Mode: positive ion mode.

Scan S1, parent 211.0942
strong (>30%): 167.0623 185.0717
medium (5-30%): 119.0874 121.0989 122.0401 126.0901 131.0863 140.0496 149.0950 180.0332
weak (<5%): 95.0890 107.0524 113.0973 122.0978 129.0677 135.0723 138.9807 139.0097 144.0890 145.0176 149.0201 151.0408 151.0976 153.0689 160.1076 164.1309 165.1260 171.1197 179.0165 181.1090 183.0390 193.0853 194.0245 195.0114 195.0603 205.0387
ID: Tentative composition C9H16NaO4+. This scan alone may not settle the call. Some main peaks are unassigned, so the spectrum may be mixed. Retention 173 s.

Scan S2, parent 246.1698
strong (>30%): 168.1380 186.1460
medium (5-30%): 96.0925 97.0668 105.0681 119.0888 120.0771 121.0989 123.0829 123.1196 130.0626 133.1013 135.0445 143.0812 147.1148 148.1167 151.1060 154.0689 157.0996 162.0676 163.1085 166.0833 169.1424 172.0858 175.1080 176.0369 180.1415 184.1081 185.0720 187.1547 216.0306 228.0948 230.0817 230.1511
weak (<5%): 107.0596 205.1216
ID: Ion formula C12H24NO4+; adduct and structure open. Retention 173 s.

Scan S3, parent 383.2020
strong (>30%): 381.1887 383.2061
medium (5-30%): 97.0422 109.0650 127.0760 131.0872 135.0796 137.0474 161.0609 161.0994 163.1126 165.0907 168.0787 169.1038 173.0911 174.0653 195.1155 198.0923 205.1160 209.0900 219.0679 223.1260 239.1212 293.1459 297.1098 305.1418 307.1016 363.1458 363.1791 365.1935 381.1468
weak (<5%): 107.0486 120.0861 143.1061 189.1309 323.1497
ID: Low-mass fragments fit 173.0911 C7H13N2O3+, 127.0760 C7H11O2+, 109.0650 C7H9O+. No formula scored well. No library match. Retention 179 s.

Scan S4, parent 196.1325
strong (>30%): 109.0650 [C7H9O+] 109.1002 [C8H13+] 136.1127 137.0955 [C9H13O+] 154.1231 [C9H16NO+]
medium (5-30%): 95.0524 95.0855 [C7H11+] 96.0537 99.0479 105.0702 [C8H9+] 107.0467 107.0746 107.0868 108.0555 108.0894 110.0674 110.1046 119.0569 119.0844 122.0729 131.0502 132.9702 133.1019 [C10H13+] 134.1024 135.0417 136.0454 143.0793 155.0862 155.1222 164.0849 166.0288 170.1384 179.1437 183.0523
weak (<5%): 121.0861 129.0653
ID: Ion formula C11H18NO2+; adduct and structure open. This scan alone may not settle the call. Retention 180 s.

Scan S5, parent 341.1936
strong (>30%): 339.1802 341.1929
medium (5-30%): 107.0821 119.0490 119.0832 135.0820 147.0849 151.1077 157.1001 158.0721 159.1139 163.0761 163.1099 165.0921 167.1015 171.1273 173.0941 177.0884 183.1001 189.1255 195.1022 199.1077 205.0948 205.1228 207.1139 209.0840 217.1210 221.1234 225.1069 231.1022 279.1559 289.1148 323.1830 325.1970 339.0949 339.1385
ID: Mass differences fit H2O to 323.1830. Low-mass fragments fit 151.1077 C5H15N2O3+. No formula scored well. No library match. Retention 182 s.

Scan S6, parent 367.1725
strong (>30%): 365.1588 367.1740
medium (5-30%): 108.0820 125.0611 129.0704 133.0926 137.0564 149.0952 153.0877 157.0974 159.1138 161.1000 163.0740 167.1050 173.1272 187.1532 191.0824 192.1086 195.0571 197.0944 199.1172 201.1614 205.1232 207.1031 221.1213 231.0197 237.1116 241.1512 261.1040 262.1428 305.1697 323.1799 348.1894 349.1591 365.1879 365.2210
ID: Tentative composition C17H28NaO7+. This scan alone may not settle the call. Retention 183 s.

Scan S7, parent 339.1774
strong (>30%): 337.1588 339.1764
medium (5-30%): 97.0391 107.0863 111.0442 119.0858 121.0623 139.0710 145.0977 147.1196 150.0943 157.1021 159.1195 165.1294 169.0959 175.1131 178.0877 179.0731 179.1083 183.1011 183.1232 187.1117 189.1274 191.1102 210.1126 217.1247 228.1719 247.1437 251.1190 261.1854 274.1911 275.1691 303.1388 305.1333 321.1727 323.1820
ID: Tentative composition C16H28NaO6+. This scan alone may not settle the call. Retention 185 s.

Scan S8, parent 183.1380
strong (>30%): 123.1168 [C9H15+]
medium (5-30%): 95.0854 [C7H11+] 97.0701 106.0741 119.0829 121.1018 [C9H13+] 124.1201 131.9762 137.0969 [C9H13O+] 147.1182
weak (<5%): 98.9681 105.0663 107.0853 108.0553 109.0682 115.9789 116.9749 125.0564 129.0695 133.0791 147.0465 154.0861 161.0154 165.1238 169.0583
ID: Ion C11H19O2+, likely [M+H]+ of C11H18O2; structure open. This scan alone may not settle the call. Retention 188 s.

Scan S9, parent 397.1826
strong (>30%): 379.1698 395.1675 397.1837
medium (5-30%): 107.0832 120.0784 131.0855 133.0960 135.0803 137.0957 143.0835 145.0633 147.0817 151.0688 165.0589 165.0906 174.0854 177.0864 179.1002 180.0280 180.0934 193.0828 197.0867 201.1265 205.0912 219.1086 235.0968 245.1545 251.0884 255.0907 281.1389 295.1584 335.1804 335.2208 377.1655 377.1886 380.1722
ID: Tentative composition C18H30NaO8+. Retention 188 s.

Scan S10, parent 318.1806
strong (>30%): 159.0925 [C10H11N2+]
medium (5-30%): 121.0994 130.0642 [C9H8N+] 132.0784 133.0651 [C9H9O+] 133.0852 135.0859 142.0665 143.0781 144.0804 [C10H10N+] 151.0776 151.1099 155.0856 [C12H11+] 158.0860 160.0931 163.1129 166.0914 170.0580 175.1165 175.1534 179.1080 183.1181 185.0675 197.1362 217.1573 227.1452 229.1561 245.1499 263.1261 263.1632 [C16H23O3+] 275.1154 303.1611
weak (<5%): 127.1138 147.1189 149.0971 228.1616
ID: Tentative composition C17H24N3O3+. Likely class: Carboxylic acids and derivatives. Retention 189 s.
Structure candidates for C17H23N3O3 [M+H]+, most likely first: tryptophylisoleucine, CCC(C)C(NC(=O)C(N)Cc1c[nH]c2ccccc12)C(=O)O (21%) | CC(C)CC(NC(=O)C(N)Cc1c[nH]c2ccccc12)C(=O)O (12%) | none of these (67%)

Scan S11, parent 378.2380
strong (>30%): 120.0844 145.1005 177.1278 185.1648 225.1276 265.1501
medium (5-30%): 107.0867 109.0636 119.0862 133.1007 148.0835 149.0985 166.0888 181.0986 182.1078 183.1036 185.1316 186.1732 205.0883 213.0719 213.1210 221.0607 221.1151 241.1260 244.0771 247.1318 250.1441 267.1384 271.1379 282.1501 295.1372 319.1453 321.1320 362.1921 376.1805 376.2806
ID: Tentative composition C20H32N3O4+. Retention 192 s.

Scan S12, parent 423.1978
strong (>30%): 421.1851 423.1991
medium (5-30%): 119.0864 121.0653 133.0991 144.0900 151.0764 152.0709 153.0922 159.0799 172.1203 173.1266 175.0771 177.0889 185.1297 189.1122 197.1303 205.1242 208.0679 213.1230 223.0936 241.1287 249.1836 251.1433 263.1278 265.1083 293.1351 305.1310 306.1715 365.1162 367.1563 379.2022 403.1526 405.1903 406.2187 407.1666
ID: Tentative composition C20H32NaO8+. Retention 193 s.

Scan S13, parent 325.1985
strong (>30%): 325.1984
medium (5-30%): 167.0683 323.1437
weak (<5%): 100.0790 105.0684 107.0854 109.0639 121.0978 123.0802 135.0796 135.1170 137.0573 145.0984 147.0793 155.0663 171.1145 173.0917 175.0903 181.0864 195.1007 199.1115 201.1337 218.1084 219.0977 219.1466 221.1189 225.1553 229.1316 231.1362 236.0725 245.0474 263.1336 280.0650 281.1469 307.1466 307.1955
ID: Tentative composition C16H30NaO5+. This scan alone may not settle the call. Retention 194 s.

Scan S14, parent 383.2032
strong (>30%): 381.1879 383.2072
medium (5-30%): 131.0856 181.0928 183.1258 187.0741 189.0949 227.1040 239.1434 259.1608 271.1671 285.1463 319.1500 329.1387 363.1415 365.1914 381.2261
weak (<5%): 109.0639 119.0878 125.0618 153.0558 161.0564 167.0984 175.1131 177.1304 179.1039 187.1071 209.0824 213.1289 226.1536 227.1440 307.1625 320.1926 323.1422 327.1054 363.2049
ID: Low-mass fragments fit 131.0856 C10H11+. No formula scored well. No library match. Retention 200 s.

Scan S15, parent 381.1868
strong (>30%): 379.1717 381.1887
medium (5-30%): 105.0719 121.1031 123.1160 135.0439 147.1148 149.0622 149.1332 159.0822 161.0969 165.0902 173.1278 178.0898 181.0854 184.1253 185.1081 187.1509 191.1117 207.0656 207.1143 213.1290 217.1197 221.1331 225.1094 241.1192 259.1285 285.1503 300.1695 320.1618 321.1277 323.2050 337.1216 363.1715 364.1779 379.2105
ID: Tentative composition C18H30NaO7+. This scan alone may not settle the call. Retention 203 s.

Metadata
Organism or sample type: Atta texana
MS platform: maXis
Extract: dichloromethane-methanol (2:1)
Material: fungus garden
Method: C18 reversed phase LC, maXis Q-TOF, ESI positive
Setting: fungus garden layer B
Project: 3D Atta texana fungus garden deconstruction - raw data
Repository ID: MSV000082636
